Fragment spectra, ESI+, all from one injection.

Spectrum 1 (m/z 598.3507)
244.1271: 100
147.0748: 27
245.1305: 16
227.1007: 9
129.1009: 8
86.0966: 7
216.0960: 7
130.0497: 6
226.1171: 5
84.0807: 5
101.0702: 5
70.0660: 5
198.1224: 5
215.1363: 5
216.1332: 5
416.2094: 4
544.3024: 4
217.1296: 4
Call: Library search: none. No formula scored well. Fragments with one fitting formula: 130.0497 C5H8NO3+, 86.0966 C5H12N+. Eluted at 217 s.

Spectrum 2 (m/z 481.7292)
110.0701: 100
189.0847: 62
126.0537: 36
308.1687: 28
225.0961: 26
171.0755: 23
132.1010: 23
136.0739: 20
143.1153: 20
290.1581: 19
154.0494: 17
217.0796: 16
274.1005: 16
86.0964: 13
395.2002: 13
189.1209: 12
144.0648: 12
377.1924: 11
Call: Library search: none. No formula scored well. Fragments with one fitting formula: 144.0648 C6H10NO3+, 86.0964 C5H12N+. Eluted at 216 s.

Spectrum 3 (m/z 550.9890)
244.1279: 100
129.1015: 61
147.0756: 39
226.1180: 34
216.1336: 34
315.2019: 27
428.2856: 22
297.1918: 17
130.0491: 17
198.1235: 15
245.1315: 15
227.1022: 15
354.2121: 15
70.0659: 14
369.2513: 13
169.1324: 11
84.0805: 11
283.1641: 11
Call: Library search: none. No formula scored well. Fragments with one fitting formula: 84.0805 C5H10N+, 70.0659 C4H8N+. Eluted at 218 s.

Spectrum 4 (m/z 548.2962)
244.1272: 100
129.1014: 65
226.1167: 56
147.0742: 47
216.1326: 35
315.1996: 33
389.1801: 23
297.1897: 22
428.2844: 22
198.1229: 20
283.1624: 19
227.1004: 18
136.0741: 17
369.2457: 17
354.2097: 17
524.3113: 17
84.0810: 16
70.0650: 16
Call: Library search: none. No formula scored well. Fragments with one fitting formula: 84.0810 C5H10N+, 70.0650 C4H8N+. Commonly read as 84.0810 (lysine or pipecolate immonium), 70.0650 (proline immonium), though other structures fit. Eluted at 217 s.

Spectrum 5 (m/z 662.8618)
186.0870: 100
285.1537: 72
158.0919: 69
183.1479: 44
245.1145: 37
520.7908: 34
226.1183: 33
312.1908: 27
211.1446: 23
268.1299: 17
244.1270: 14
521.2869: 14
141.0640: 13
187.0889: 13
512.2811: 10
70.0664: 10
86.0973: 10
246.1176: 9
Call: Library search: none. No formula scored well. Fragments with one fitting formula: 158.0919 C6H12N3O2+. Eluted at 218 s.

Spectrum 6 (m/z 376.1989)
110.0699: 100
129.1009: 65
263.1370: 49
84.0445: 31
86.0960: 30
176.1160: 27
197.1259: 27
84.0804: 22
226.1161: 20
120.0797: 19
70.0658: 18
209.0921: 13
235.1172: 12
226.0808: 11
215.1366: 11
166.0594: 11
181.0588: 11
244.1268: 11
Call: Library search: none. No formula scored well. Fragments with one fitting formula: 86.0960 C5H12N+, 84.0804 C5H10N+, 84.0445 C4H6NO+, 70.0658 C4H8N+. Commonly read as 86.0960 (leucine or isoleucine immonium), 84.0804 (lysine or pipecolate immonium), 84.0445 (glutamate or glutamine fragment), though other structures fit. Eluted at 217 s.

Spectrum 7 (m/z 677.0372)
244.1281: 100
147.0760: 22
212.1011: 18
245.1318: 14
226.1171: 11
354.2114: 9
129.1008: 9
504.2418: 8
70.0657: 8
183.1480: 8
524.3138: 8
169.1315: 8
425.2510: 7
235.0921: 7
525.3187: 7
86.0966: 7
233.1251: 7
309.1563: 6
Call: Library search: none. No formula scored well. Fragments with one fitting formula: 147.0760 C5H11N2O3+, 86.0966 C5H12N+, 70.0657 C4H8N+. Eluted at 219 s.

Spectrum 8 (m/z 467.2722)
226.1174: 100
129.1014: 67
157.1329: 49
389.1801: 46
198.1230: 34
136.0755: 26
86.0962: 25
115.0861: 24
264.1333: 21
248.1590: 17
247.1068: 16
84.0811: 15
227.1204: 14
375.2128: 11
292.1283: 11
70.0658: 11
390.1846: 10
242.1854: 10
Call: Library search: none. No formula scored well. Fragments with one fitting formula: 136.0755 C8H10NO+, 115.0861 C5H11N2O+, 86.0962 C5H12N+, 84.0811 C5H10N+, 70.0658 C4H8N+. Commonly read as 136.0755 (tyrosine immonium), 86.0962 (leucine or isoleucine immonium), though other structures fit. Eluted at 218 s.

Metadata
Sample origin: Bos taurus (cow) with fermenting bacteria
Acquired on: maXis
Extract: ethanol-water (19:1)
Brand: homemade (Horizon milk+Kroger yogurt)
Method: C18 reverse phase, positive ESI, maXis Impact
Material: milk with yogurt culture
Study: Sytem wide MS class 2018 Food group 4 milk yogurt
Keywords: yogurt, milk, food, GFOP
